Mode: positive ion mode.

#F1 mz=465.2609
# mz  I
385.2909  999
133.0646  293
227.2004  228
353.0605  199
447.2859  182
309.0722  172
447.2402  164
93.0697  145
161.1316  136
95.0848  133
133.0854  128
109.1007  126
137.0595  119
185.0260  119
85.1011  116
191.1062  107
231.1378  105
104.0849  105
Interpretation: Low-mass fragments fit 161.1316 C12H17+, 137.0595 C8H9O2+, 133.0854 C6H13O3+, 109.1007 C8H13+, 95.0848 C7H11+, 93.0697 C7H9+, 85.1011 C6H13+. No formula scored well. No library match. Observed at 10.0 min.

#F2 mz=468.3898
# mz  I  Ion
89.0592  999
133.0854  874
177.1116  238
85.1007  177  C6H13+
71.0851  166  C5H11+
283.1740  142  C12H27O7+ loss of C12H27N
57.0695  96  C4H9+
107.0698  92  C4H11O3+
239.1486  61  C10H23O6+
257.2474  59  C16H33O2+
117.0904  52  C6H13O2+
130.0856  48
195.1221  43  C8H19O5+
97.1008  39
151.0954  38
73.0643  35
99.1161  34
111.1164  32
Interpretation: Ion C24H54NO7+, likely [M+NH4]+ of C24H50O7; structure open. Estimated probability 0.81. Observed at 10.1 min.
Candidates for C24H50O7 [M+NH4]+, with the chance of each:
Hexaethylene glycol monododecyl ether, CCCCCCCCCCCCOCCOCCOCCOCCOCCOCCO (0.38)
CCCCCCCCCCC(C)OCCOCCOCCOCCOCCOCCO (in silico) (0.05)
other (0.57)

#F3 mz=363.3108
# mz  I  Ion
89.0593  999
133.0856  566
195.1222  225  C8H19O5+ loss of C12H24
71.0852  188  C5H11+
85.1008  170  C6H13+
107.0699  141  C4H11O3+
151.0961  120  C6H15O4+
57.0695  95  C4H9+
177.1119  82
130.0859  72
330.9138  44
345.2440  40
97.1005  34
99.1167  30
73.0643  24
Interpretation: [M+H]+ of C20H42O5; a weak lead is 3,6,9,12-Tetraoxatetracosan-1-ol, CCCCCCCCCCCCOCCOCCOCCOCCO or something close to it. Likely class: Organooxygen compounds. Estimated probability 0.65. Observed at 10.2 min.
Candidates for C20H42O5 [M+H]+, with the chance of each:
3,6,9,12-Tetraoxatetracosan-1-ol, CCCCCCCCCCCCOCCOCCOCCOCCO (0.65)
other (0.35)

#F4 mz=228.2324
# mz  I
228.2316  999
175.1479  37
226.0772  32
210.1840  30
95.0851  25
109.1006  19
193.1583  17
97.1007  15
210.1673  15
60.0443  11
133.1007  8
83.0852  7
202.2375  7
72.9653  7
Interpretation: Ion formula probably C14H30NO+. This scan alone may not settle the call. Observed at 10.2 min.

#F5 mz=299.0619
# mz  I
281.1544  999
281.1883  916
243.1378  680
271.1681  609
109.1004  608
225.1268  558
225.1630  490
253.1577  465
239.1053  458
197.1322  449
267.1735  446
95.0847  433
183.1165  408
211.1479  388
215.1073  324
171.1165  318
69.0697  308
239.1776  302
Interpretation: Low-mass fragments fit 95.0847 C7H11+, 69.0697 C5H9+. No formula scored well. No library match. Observed at 10.2 min.

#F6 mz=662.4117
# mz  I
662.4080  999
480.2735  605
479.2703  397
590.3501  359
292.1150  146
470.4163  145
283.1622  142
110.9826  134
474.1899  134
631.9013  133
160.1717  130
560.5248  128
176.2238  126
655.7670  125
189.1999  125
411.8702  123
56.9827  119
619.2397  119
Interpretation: Composition C33H60NO12+; not identified further. This scan alone may not settle the call. Observed at 10.3 min.

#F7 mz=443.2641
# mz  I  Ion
125.0957  999  C8H13O+
203.1273  580  C10H19O4+
97.1007  365  C7H13+
153.0906  235  C9H13O2+
135.0800  213  C9H11O+
107.0850  196  C8H11+
157.1219  140  C9H17O2+
83.0851  82  C6H11+
171.1014  80  C9H15O3+
143.1062  62  C8H15O2+
189.1116  43  C9H17O4+
124.9998  36
81.0695  34
109.1006  33
93.0691  32
425.3435  32
89.0592  32
69.0694  31
Interpretation: Ion C23H39O8+, likely [M+H]+ of C23H38O8; structure open. Estimated probability 0.74. Observed at 10.3 min.

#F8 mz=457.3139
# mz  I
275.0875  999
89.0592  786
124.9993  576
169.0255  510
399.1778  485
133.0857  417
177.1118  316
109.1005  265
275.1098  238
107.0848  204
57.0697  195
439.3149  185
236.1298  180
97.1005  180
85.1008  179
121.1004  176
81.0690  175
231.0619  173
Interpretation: Low-mass fragments fit 133.0857 C6H13O3+, 121.1004 C9H13+, 109.1005 C8H13+, 107.0848 C8H11+, 97.1005 C7H13+, 89.0592 C4H9O2+, 85.1008 C6H13+, 81.0690 C6H9+, 57.0697 C4H9+. No formula scored well. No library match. Observed at 10.3 min.

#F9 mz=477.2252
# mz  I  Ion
477.2234  999  C27H34NaO6+ precursor
279.0620  731  C15H12NaO4+ loss of C12H22O2
111.1164  172  C8H15+
389.1714  163  C23H26NaO4+ loss of C4H8O2
280.0654  108
390.1747  41
171.0048  31
69.0695  30  C5H9+
91.0538  21
Interpretation: [M+Na]+ of C27H34O6; a weak lead is CC(C)C(=O)OCC(C)(C)C(OC(=O)c1ccccc1C(=O)OCc1ccccc1)C(C)C or something close to it. Likely class: Benzene and substituted derivatives. Estimated probability 0.56. Observed at 10.4 min.
Candidates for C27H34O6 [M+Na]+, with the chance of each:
CC(C)C(=O)OCC(C)(C)C(OC(=O)c1ccccc1C(=O)OCc1ccccc1)C(C)C (0.56)
CCCC(=O)OCC(C)(C)C(OC(=O)c1ccccc1C(=O)OCc1ccccc1)C(C)C (0.08)
CC(C)C(=O)OC(C(C)C)C(C)(C)COC(=O)c1ccccc1C(=O)OCc1ccccc1 (in silico) (0.03)
other (0.33)

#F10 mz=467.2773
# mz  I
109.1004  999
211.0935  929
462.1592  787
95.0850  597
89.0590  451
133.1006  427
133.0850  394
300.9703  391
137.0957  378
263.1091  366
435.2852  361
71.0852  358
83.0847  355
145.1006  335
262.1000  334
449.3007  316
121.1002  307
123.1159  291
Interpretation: Low-mass fragments fit 145.1006 C11H13+, 137.0957 C9H13O+, 133.1006 C10H13+, 123.1159 C9H15+, 121.1002 C9H13+, 109.1004 C8H13+, 95.0850 C7H11+, 89.0590 C4H9O2+, 83.0847 C6H11+, 71.0852 C5H11+. No formula scored well. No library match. Observed at 10.4 min.

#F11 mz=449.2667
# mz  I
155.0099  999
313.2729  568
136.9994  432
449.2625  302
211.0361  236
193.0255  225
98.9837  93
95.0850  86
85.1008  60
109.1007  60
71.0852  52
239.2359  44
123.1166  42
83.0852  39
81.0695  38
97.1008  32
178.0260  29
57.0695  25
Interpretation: Low-mass fragments fit 109.1007 C8H13+, 95.0850 C7H11+, 85.1008 C6H13+, 71.0852 C5H11+. Ranked ion formulas (unconfirmed): C22H42O7P+ (score 0.44, explains 98%). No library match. Observed at 10.4 min.

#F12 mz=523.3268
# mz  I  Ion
455.2774  999  C28H39O5+ loss of CH8O3
437.2669  578  C28H37O4+ loss of CH10O4
299.1991  237  C20H27O2+
427.2826  215  C27H39O4+ loss of C2H8O4
383.2203  188
473.2878  160  C28H41O6+ loss of CH6O2
327.1938  154
245.1523  149  C16H21O2+
365.2094  145
155.0695  140  C8H11O3+
419.2553  125  C28H35O3+ loss of CH12O5
371.2202  104
443.3321  102
109.1006  101  C8H13+
149.0954  96  C10H13O+
401.2307  95
423.2520  93  C27H35O4+ loss of C2H12O4
127.0747  70  C7H11O2+
Interpretation: Ion C29H47O8+, likely [M+H]+ of C29H46O8; structure open. Estimated probability 0.87. Observed at 10.5 min.

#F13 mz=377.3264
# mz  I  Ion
89.0591  999
133.0853  686
195.1221  258  C8H19O5+ loss of C13H26
71.0850  203  C5H11+
107.0698  182  C4H11O3+
85.1007  143  C6H13+
151.0958  133  C6H15O4+
57.0697  102  C4H9+
177.1111  97
227.1987  77
183.1159  69
69.0695  67  C5H9+
256.2524  63
95.0846  55  C7H11+
209.1315  55
123.1157  52  C9H15+
130.0853  52
107.0845  49  C8H11+
Interpretation: [M+H]+ of C21H44O5; a weak lead is 2-[2-[2-(2-tridecoxyethoxy)ethoxy]ethoxy]ethanol, CCCCCCCCCCCCCOCCOCCOCCOCCO or something close to it. Estimated probability 0.55. Observed at 10.5 min.
Candidates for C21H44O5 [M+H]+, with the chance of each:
2-[2-[2-(2-tridecoxyethoxy)ethoxy]ethoxy]ethanol, CCCCCCCCCCCCCOCCOCCOCCOCCO (0.55)
other (0.45)

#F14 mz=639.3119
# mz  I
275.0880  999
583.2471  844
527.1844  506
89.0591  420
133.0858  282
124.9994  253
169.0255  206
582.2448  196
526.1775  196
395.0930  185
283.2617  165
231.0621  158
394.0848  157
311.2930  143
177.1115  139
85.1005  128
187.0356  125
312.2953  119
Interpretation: Ion formula probably C33H51O8P2+. The selected precursor is its M+2 isotope peak. Observed at 10.5 min.

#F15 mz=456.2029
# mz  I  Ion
156.1377  999  C9H18NO+
289.2151  919  C19H29O2+ loss of C7H5NS2
205.1578  554  C14H21O+
163.1111  320  C11H15O+
219.1734  319  C15H23O+
456.1991  199  C26H34NO2S2+ precursor
233.1530  147  C15H21O2+
98.0959  132  C6H12N+
149.0954  125  C10H13O+
57.0696  79  C4H9+
177.0907  79  C11H13O2+
238.0351  66  C11H12NOS2+
107.0487  65  C7H7O+
191.1426  53  C13H19O+
167.9939  48  C7H6NS2+
135.0805  42  C9H11O+
231.1373  27
147.0805  26
Interpretation: Ion formula probably C26H34NO2S2+. This scan alone may not settle the call. Estimated probability 0.73. Observed at 10.5 min.

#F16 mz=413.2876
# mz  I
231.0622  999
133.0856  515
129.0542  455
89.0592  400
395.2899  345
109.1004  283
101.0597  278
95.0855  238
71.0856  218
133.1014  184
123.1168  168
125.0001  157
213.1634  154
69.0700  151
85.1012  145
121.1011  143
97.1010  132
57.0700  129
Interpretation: Low-mass fragments fit 133.0856 C6H13O3+, 129.0542 C6H9O3+, 123.1168 C9H15+, 121.1011 C9H13+, 109.1004 C8H13+, 101.0597 C5H9O2+, 97.1010 C7H13+, 95.0855 C7H11+, 89.0592 C4H9O2+, 85.1012 C6H13+, 71.0856 C5H11+, 69.0700 C5H9+, 57.0700 C4H9+. No formula scored well. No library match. Observed at 10.5 min.

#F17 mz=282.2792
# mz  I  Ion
282.2787  999  C18H36NO+ precursor
247.2418  436  C18H31+ loss of H2O + NH3
265.2523  351  C18H33O+ loss of NH3
97.1008  233  C7H13+ loss of C11H23NO
135.1166  163  C10H15+ loss of C8H21NO
111.1165  162  C8H15+ loss of C10H21NO
83.0852  160  C6H11+ loss of C12H25NO
114.0910  160  C6H12NO+ loss of C12H24
149.1322  154  C11H17+ loss of C7H19NO
128.1067  123  C7H14NO+ loss of C11H22
95.0852  123  C7H11+ loss of C11H25NO
109.1009  108  C8H13+ loss of C10H23NO
163.1479  104
121.1009  98  C9H13+ loss of C9H23NO
100.0753  96  C5H10NO+ loss of C13H26
69.0696  91  C5H9+
81.0695  88  C6H9+
142.1224  87  C8H16NO+ loss of C10H20
Interpretation: A weak lead: FA 18:1 amide, C18H35NO, [M+H]+. Estimated probability 0.51. Observed at 10.5 min.

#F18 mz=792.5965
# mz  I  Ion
340.2583  999  C18H34N3O3+
227.1747  703  C12H23N2O2+
453.3419  540  C24H45N4O4+
199.1799  189  C11H23N2O+
425.3471  103  C23H45N4O3+
295.2372  75  C17H31N2O2+
566.4249  74  C30H56N5O5+
86.0959  74  C5H12N+
408.3202  43  C23H42N3O3+
184.0726  32
521.4056  22
Interpretation: Ion formula probably C42H78N7O7+. Estimated probability 0.61. Observed at 10.6 min.
Candidates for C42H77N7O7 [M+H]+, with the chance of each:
CC(C)CC1NC(=O)C(CC(C)C)NC(=O)C(CC(C)C)NC(=O)C(CC(C)C)NC(=O)C(CC(C)C)NC(=O)C(CC(C)C)NC(=O)C(CC(C)C)NC1=O (in silico) (0.14)
other (0.86)

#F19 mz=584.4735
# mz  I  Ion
133.0855  999  C6H13O3+
89.0592  860  C4H9O2+
177.1116  246  C8H17O4+
107.0698  70  C4H11O3+
371.2259  55  C16H35O9+
130.0859  53
87.0437  46  C4H7O2+
327.2011  30
151.0958  29
239.1485  27
131.0702  26
283.1749  25
Interpretation: [M+NH4]+ of C30H62O9; a weak lead is CCCCCCCCCCCCCCOCCOCCOCCOCCOCCOCCOCCOCCO or something close to it. Estimated probability 0.60. Observed at 10.6 min.
Candidates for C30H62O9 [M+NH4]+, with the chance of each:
CCCCCCCCCCCCCCOCCOCCOCCOCCOCCOCCOCCOCCO (0.60)
other (0.40)

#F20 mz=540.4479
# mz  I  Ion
133.0855  999
89.0592  680
177.1117  242
327.2005  188  C14H31O8+
107.0698  64  C4H11O3+
283.1745  61  C12H27O7+
239.1484  56  C10H23O6+
130.0858  49
151.0964  29
221.1378  24
195.1220  21
87.0434  20
Interpretation: [M+NH4]+ of C28H58O8; a weak lead is CCCCCCCCCCCCCCOCCOCCOCCOCCOCCOCCOCCO or something close to it. Estimated probability 0.59. Observed at 10.6 min.
Candidates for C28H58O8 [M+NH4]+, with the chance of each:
CCCCCCCCCCCCCCOCCOCCOCCOCCOCCOCCOCCO (0.59)
other (0.41)

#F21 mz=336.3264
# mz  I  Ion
319.2986  999  C22H39O+ loss of NH3
336.3250  671  C22H42NO+ precursor
301.2880  610  C22H37+ loss of H2O + NH3
95.0850  243  C7H11+
109.1006  234  C8H13+
97.1007  174  C7H13+
81.0694  166  C6H9+
123.1163  163  C9H15+
135.1163  136  C10H15+
83.0850  133  C6H11+
121.1006  129  C9H13+
111.1163  111  C8H15+
149.1319  109  C11H17+ loss of C11H25NO
114.0909  105  C6H12NO+
128.1064  103  C7H14NO+
133.1006  101  C10H13+
137.1320  100  C10H17+ loss of C12H25NO
161.1322  89  C12H17+ loss of C10H25NO
Interpretation: A weak lead: FA 22:2 amide, C22H41NO, [M+H]+. Estimated probability 0.63. Observed at 10.6 min.

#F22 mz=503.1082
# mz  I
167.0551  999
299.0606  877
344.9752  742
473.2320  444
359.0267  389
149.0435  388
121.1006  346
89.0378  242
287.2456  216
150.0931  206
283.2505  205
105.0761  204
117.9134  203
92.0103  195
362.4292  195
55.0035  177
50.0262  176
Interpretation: Likely siloxane background ion. This scan alone may not settle the call. Estimated probability 0.93. Observed at 10.7 min.

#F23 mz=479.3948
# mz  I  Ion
89.0593  999
133.0856  631
71.0852  257  C5H11+
85.1007  189  C6H13+
177.1127  147
57.0695  131  C4H9+
399.3074  97
107.0696  90  C4H11O3+
143.0100  85
83.0848  78  C6H11+
130.0855  68
97.1005  63  C7H13+
109.1005  53  C8H13+
95.0853  49  C7H11+
117.0904  48  C6H13O2+
161.1320  47  C12H17+
81.0696  46  C6H9+
119.0844  46  C9H11+
Interpretation: [M+H]+ of C26H54O7; a weak lead is 3,6,9,12,15,18-Hexaoxadotriacontan-1-ol, CCCCCCCCCCCCCCOCCOCCOCCOCCOCCOCCO or something close to it. Likely class: Organooxygen compounds. Estimated probability 0.64. Observed at 10.7 min.
Candidates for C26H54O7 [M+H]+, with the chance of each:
3,6,9,12,15,18-Hexaoxadotriacontan-1-ol, CCCCCCCCCCCCCCOCCOCCOCCOCCOCCOCCO (0.64)
other (0.36)

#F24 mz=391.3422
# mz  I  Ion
89.0593  999
133.0855  607
71.0851  247  C5H11+
195.1223  225  C8H19O5+ loss of C14H28
85.1008  161  C6H13+
107.0698  143  C4H11O3+
151.0960  137  C6H15O4+
280.1438  110
57.0701  107  C4H9+
149.0224  82
271.1698  82
69.0695  79  C5H9+
123.1165  74  C9H15+
177.1121  68
373.2550  67
130.0865  62
83.0856  59  C6H11+
279.1376  59
Interpretation: [M+H]+ of C22H46O5; a weak lead is 2-[2-[2-(2-tetradecoxyethoxy)ethoxy]ethoxy]ethanol, CCCCCCCCCCCCCCOCCOCCOCCOCCO or something close to it. Estimated probability 0.61. Observed at 10.7 min.
Candidates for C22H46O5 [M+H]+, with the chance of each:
2-[2-[2-(2-tetradecoxyethoxy)ethoxy]ethoxy]ethanol, CCCCCCCCCCCCCCOCCOCCOCCOCCO (0.61)
other (0.39)

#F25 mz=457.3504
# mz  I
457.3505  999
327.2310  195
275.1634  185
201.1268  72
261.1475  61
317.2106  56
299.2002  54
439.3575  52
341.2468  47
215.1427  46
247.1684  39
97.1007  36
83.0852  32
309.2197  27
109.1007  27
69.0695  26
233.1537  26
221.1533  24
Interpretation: Composition C24H50NaO6+; not identified further. Another ion of the same compound would help confirm this. Observed at 10.7 min.

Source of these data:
Source given for the study: environmental samples
Mass spectrometer: LTQ Orbitrap Elite
Run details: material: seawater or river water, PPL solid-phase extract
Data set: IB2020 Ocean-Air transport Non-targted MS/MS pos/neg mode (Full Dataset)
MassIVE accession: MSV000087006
